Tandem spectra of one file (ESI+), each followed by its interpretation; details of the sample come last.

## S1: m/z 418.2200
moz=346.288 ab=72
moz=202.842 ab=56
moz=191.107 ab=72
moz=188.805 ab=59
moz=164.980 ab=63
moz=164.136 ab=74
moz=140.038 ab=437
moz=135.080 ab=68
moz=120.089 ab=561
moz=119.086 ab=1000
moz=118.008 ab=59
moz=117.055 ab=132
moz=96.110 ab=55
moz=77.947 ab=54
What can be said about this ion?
Best ion formula, uncertain: C23H32NO6+. Observed at 336 s.
Peak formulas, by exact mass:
  m/z 117.055 C5H9O3+
  m/z 119.086 C9H11+
  m/z 135.080 C9H11O+
  m/z 191.107 C12H15O2+
Chance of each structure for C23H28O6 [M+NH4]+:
  CC(=O)OCC(O)COc1ccc(C(C)(C)c2ccc(OCC3CO3)cc2)cc1 0.43
  other 0.57

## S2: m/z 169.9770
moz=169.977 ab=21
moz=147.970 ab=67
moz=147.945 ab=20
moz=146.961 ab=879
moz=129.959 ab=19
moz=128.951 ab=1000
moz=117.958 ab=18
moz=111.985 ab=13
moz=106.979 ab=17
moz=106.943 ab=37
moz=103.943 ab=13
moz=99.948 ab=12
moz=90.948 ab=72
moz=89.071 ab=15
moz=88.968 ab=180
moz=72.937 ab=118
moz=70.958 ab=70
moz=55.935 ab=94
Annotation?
Reads as inorganic or metal-containing ion. Observed at 337 s.

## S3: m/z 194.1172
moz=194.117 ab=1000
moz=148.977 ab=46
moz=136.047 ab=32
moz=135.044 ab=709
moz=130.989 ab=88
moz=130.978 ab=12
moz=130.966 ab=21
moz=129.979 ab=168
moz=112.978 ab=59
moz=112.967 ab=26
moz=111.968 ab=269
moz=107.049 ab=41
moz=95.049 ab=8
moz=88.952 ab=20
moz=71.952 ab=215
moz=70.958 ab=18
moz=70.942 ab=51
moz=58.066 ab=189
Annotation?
C11H16NO2+; most likely C11H16NO2 as [M]+. No structure assigned. Observed at 337 s.
Peak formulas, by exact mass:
  m/z 58.066 C3H8N+
  m/z 107.049 C7H7O+ (loss of C4H9NO)
  m/z 135.044 C8H7O2+ (loss of C3H9N)
  m/z 194.117 precursor
Chance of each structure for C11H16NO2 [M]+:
  (4-carboxyphenyl)methyl-trimethylazanium, C[N+](C)(C)Cc1ccc(C(=O)O)cc1 0.48
  (3-carboxyphenyl)methyl-trimethylazanium, C[N+](C)(C)Cc1cccc(C(=O)O)c1 0.03
  other 0.49

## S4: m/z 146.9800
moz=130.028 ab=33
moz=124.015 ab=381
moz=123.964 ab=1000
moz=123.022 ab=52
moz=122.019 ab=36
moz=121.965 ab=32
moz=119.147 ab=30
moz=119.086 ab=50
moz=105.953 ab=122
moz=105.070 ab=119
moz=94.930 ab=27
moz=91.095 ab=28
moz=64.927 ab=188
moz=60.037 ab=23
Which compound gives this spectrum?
Reads as inorganic or metal-containing ion. This scan alone may not settle the call. Observed at 338 s.

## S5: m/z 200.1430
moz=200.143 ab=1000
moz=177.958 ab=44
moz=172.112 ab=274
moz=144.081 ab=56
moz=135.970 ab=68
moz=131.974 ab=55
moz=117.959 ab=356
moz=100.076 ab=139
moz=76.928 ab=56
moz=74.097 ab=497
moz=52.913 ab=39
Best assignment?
Composition C14H18N+; not identified further. This scan alone may not settle the call. Observed at 338 s.
Peak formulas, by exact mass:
  m/z 74.097 C4H12N+
  m/z 144.081 C10H10N+ (loss of C4H8)
  m/z 172.112 C12H14N+ (loss of C2H4)
  m/z 200.143 precursor

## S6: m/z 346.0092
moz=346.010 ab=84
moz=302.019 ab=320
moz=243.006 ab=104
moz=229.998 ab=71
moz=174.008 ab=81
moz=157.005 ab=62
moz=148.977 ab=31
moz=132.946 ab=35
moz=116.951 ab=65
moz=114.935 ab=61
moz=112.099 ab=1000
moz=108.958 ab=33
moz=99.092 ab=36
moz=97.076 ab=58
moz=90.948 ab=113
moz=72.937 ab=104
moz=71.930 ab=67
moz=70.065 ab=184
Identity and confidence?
Likely iron adduct ion: FeC10H14N2O8+. Observed at 339 s.

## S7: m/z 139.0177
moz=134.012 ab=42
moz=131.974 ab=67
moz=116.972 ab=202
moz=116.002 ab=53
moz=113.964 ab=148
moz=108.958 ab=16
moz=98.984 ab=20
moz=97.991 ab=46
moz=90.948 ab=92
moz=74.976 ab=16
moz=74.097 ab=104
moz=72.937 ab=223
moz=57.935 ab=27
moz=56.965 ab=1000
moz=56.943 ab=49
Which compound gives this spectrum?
Reads as inorganic or metal-containing ion. Observed at 340 s.

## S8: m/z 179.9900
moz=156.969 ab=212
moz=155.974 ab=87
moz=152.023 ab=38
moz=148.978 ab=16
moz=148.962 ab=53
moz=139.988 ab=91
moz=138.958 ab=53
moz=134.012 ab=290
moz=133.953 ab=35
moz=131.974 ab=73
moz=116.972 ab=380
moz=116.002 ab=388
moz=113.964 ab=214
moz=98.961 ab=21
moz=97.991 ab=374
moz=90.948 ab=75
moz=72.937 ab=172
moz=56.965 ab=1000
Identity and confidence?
Reads as inorganic or metal-containing ion. Observed at 340 s.

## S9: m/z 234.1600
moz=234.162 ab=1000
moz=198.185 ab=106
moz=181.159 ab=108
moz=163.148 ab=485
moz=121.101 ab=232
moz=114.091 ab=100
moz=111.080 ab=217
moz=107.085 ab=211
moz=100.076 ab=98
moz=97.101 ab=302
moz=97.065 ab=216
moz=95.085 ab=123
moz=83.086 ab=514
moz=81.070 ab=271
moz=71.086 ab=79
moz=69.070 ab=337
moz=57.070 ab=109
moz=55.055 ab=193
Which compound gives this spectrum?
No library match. Formula candidates: C13H20N3O+ (score 0.54, explains 89%). Under C13H20N3O+: main product ions: 163.148 C12H19+, 121.101 C9H13+, 114.091 C6H12NO+, 111.080 C7H11O+, 107.085 C8H11+, 100.076 C5H10NO+, 97.101 C7H13+, 97.065 C6H9O+, 95.085 C7H11+, 83.086 C6H11+, 81.070 C6H9+, 71.086 C5H11+, 69.070 C5H9+, 57.070 C4H9+, 55.055 C4H7+. Observed at 340 s.

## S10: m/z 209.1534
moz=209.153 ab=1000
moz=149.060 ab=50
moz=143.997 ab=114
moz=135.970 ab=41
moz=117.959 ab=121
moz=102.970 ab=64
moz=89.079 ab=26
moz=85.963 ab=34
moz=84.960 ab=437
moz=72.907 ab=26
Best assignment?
Best ion formula, uncertain: C13H21O2+. This scan alone may not settle the call. Observed at 341 s.

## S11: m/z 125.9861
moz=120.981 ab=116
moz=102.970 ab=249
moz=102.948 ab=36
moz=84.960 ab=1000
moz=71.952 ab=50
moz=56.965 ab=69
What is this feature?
Likely calcium adduct ion: CaC3H4NO2+. Observed at 341 s.

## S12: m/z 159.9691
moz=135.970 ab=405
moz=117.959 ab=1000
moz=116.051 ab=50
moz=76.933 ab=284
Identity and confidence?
Reads as inorganic or metal-containing ion. Observed at 342 s.

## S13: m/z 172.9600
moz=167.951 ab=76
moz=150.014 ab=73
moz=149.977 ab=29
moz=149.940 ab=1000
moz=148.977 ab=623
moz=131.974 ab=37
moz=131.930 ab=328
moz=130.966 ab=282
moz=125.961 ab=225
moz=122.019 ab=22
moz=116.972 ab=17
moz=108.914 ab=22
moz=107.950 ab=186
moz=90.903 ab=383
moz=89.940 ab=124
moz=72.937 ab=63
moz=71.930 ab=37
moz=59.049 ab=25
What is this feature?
Reads as inorganic or metal-containing ion. Observed at 342 s.

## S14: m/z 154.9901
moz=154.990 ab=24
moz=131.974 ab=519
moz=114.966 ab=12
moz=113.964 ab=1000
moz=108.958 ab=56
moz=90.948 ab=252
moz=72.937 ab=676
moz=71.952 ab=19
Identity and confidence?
Reads as inorganic or metal-containing ion. Observed at 345 s.

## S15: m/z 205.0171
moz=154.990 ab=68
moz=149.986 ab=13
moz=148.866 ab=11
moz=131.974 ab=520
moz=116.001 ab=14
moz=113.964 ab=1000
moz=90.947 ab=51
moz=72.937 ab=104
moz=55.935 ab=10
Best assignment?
Reads as inorganic or metal-containing ion. Observed at 346 s.

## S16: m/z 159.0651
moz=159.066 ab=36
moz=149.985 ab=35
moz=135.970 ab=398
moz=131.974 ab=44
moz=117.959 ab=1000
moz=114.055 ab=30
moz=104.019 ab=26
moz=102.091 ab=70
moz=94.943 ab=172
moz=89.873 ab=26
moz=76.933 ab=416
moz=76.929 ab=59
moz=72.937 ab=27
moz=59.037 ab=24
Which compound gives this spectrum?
Reads as inorganic or metal-containing ion. Observed at 346 s.

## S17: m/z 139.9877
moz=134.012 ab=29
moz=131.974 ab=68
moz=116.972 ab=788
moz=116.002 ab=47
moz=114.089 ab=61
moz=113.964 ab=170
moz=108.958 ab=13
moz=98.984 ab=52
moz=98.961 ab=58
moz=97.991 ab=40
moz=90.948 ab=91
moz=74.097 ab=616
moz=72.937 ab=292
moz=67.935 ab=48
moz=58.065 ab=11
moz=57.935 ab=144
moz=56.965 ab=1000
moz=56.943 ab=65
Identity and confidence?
Reads as inorganic or metal-containing ion. Observed at 347 s.

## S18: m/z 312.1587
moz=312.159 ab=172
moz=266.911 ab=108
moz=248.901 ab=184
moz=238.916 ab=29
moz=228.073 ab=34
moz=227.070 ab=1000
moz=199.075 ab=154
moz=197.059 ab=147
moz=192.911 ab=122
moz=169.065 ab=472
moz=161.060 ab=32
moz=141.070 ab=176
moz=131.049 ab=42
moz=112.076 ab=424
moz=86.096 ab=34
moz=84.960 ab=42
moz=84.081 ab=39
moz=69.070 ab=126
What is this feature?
[M+H]+ of C19H21NO3, probably Piperettine, O=C(C=CC=CC=Cc1ccc2c(c1)OCO2)N1CCCCC1. Observed at 348 s.
Peak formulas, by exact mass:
  m/z 69.070 C5H9+
  m/z 112.076 C6H10NO+ (piece *C(=O)N1CCCCC1)
  m/z 131.049 C9H7O+
  m/z 141.070 C11H9+
  m/z 169.065 C12H9O+
  m/z 197.059 C13H9O2+
  m/z 199.075 C13H11O2+ (piece *C=CC=CC=Cc1ccc2c(c1)OCO2)
  m/z 227.070 C14H11O3+ (piece *C(=O)C=CC=CC=Cc1ccc2c(c1)OCO2)
  m/z 312.159 precursor
Chance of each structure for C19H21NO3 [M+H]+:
  Piperettine, O=C(C=CC=CC=Cc1ccc2c(c1)OCO2)N1CCCCC1 0.71
  other 0.29

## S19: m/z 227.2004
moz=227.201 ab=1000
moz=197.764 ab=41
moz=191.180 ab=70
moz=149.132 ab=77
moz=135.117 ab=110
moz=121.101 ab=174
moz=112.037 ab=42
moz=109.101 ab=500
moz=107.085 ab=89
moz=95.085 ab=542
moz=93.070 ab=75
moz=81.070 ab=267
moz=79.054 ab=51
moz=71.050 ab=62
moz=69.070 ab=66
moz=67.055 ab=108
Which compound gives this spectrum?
C14H27O2+; most likely C14H26O2 as [M+H]+. No structure assigned. Observed at 350 s.
Peak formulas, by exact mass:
  m/z 67.055 C5H7+
  m/z 69.070 C5H9+
  m/z 71.050 C4H7O+
  m/z 79.054 C6H7+
  m/z 81.070 C6H9+
  m/z 93.070 C7H9+
  m/z 95.085 C7H11+
  m/z 107.085 C8H11+
  m/z 109.101 C8H13+
  m/z 121.101 C9H13+
  m/z 149.132 C11H17+ (loss of C3H10O2)
  m/z 191.180 C14H23+ (loss of 2 H2O)
  m/z 227.201 precursor
Chance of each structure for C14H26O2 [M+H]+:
  oxacyclopentadecan-8-one, O=C1CCCCCCCOCCCCCC1 0.06
  14-hydroxytetradec-9-en-2-one, CC(=O)CCCCCCC=CCCCCO 0.05
  tetradeca-5,9-diene-1,14-diol, OCCCCC=CCCC=CCCCCO 0.04
  other 0.85

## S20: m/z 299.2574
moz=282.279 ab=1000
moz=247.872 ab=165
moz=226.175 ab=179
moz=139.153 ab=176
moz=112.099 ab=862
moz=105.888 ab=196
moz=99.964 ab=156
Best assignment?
Best ion formula, uncertain: C18H35O3+. This scan alone may not settle the call. Observed at 351 s.

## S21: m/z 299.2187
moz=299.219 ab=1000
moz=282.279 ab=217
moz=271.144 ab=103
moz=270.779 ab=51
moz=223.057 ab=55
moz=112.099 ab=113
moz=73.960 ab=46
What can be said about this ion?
Composition C15H32NaO4+; not identified further. Another ion of the same compound would help confirm this. Observed at 351 s.

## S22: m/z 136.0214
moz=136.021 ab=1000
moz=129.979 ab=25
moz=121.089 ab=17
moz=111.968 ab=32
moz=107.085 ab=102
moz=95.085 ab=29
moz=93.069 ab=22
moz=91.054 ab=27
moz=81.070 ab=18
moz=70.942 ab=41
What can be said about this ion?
Reads as inorganic or metal-containing ion. This scan alone may not settle the call. Observed at 353 s.

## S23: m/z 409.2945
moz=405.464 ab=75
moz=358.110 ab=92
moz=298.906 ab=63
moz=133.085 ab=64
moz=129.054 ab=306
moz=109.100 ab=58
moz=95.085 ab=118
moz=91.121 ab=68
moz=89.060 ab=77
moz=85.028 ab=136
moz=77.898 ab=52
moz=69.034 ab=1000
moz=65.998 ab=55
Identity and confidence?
Composition C24H41O5+; not identified further. This scan alone may not settle the call. Observed at 356 s.
Peak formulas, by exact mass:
  m/z 69.034 C4H5O+
  m/z 85.028 C4H5O2+
  m/z 95.085 C7H11+
  m/z 129.054 C6H9O3+
Chance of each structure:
  CCCCCC=CCC=CCCCCCCCC(=O)OC1COC2C(O)COC12 as [M+H]+ 0.34
  CCCCCCC(O)CC=CCCCCCCCC(=O)OC1COC2C(O)COC12 as [M+H-H2O]+ 0.03
  CCCCCC=CCC=CCCCCCCCC(=O)OCC(O)C1OCC(O)C1O as [M+H-H2O]+ 0.03
  other 0.60

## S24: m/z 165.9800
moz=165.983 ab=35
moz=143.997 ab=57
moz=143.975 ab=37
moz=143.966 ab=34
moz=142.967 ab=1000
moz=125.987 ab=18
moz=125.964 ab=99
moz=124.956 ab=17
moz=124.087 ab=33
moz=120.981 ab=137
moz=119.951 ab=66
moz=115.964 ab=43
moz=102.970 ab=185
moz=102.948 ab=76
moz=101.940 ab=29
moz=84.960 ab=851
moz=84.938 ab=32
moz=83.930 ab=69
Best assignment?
Reads as inorganic or metal-containing ion. Observed at 358 s.

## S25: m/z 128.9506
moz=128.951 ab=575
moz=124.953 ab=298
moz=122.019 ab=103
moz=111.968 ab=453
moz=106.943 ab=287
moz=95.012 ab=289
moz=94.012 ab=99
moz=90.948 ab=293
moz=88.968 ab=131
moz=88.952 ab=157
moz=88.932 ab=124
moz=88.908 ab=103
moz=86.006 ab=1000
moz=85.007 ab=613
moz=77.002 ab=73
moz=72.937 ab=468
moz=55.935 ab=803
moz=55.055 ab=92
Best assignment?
Reads as inorganic or metal-containing ion. Observed at 360 s.

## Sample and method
Sample origin: Homo sapiens
Mass spectrometer: Q Exactive
Material: blood plasma
Sampling clock time: 11:15
Method: C18 positive mode Q Exactive
Clinical group: sleep deprivation
Extract: methanol-water (4:1)
Time: Visit1
Dataset: ONR Primary - Human-Plasma
Tags: GNPS, metabolomics, sleep, humans
